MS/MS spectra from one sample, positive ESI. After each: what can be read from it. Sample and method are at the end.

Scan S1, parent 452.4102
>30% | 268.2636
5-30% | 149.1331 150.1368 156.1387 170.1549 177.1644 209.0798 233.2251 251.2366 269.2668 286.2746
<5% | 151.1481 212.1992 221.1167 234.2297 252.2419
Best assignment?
Best ion formula, uncertain: C28H54NO3+. It comes off at 6.4 min.
Fragment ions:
  268.2636 C17H34NO+
  251.2366 C17H31O+
  233.2251 C17H29+
  156.1387 C9H18NO+
  151.1481 C11H19+
  149.1331 C11H17+

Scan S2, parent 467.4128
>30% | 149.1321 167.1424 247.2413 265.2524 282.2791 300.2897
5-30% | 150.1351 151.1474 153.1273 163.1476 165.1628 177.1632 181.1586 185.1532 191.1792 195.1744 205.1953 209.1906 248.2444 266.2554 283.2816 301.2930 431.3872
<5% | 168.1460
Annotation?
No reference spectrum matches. Formula: undetermined. Low-mass fragments fit 167.1424 C11H19O+, 163.1476 C12H19+, 153.1273 C10H17O+, 151.1474 C11H19+, 149.1321 C11H17+. It comes off at 6.4 min.

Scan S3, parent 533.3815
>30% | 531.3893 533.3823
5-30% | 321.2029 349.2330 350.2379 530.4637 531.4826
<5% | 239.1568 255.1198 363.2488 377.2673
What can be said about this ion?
Best ion formula, uncertain: C30H54NaO6+. A better scan would help confirm this. It comes off at 6.5 min.

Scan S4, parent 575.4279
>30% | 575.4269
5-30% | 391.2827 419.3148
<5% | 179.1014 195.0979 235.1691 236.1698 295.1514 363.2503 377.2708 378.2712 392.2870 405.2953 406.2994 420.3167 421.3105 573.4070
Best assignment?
Best ion formula, uncertain: C33H60NaO6+. Another ion of the same compound would help confirm this. It comes off at 6.8 min.
Fragment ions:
  575.4269 precursor
  419.3148 C26H43O4+
  391.2827 C24H39O4+
  363.2503 C20H36NaO4+
  295.1514 C14H24NaO5+
  235.1691 C15H23O2+
  195.0979 C9H16NaO3+

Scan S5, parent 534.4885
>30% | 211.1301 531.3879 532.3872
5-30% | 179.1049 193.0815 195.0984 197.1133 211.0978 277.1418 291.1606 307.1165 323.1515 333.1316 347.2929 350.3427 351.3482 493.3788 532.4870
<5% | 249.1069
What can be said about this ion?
Composition C34H64NO3+; not identified further. A better scan would help confirm this. Much of the strong signal is not assigned to this ion. It comes off at 6.8 min.

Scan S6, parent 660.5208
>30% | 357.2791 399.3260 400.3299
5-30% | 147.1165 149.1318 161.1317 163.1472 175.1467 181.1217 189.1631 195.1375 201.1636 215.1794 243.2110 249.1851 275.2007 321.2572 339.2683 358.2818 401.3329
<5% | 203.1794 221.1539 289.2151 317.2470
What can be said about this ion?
Best ion formula, uncertain: C40H70NO6+. It comes off at 6.9 min.

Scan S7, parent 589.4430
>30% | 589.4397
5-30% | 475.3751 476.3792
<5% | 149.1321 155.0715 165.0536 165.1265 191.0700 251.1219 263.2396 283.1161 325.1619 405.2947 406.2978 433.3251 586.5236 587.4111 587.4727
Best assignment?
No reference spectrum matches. Formula: undetermined. Low-mass fragments fit 165.1265 C11H17O+, 149.1321 C11H17+. It comes off at 7.1 min.

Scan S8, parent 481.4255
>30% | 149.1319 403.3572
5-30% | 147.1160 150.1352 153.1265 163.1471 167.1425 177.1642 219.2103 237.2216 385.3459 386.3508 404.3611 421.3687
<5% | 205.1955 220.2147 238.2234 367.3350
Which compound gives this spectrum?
Likely formula C30H56O4 ([M+H]+, ion C30H57O4+). Class: Fatty Acyls. It comes off at 7.3 min.
Possible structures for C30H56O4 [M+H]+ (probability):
  0.30 3-[(Z)-pentadec-10-enoyl]oxypentadecanoic acid, CCCCC=CCCCCCCCCC(=O)OC(CCCCCCCCCCCC)CC(=O)O
  0.17 3-[(Z)-tetradec-9-enoyl]oxyhexadecanoic acid, CCCCC=CCCCCCCCC(=O)OC(CCCCCCCCCCCCC)CC(=O)O
  0.53 other
Fragment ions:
  403.3572 C27H47O2+ loss of C3H10O2
  385.3459 C27H45O+ loss of C3H12O3
  367.3350 C27H43+
  237.2216 C16H29O+
  219.2103 C16H27+
  205.1955 C15H25+
  177.1642 C13H21+
  167.1425 C11H19O+
  163.1471 C12H19+
  153.1265 C10H17O+
  149.1319 C11H17+
  147.1160 C11H15+

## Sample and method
Acquired on: maXis
Method: LC-MS/MS, maXis Q-ToF, positive mode
Material: synthetic acyl ester mixture with fatty acid C11:1
Run type: standard
Data set: Synthetic mixtures of acyl esters
Tags: acyl esters, lipid
Accession: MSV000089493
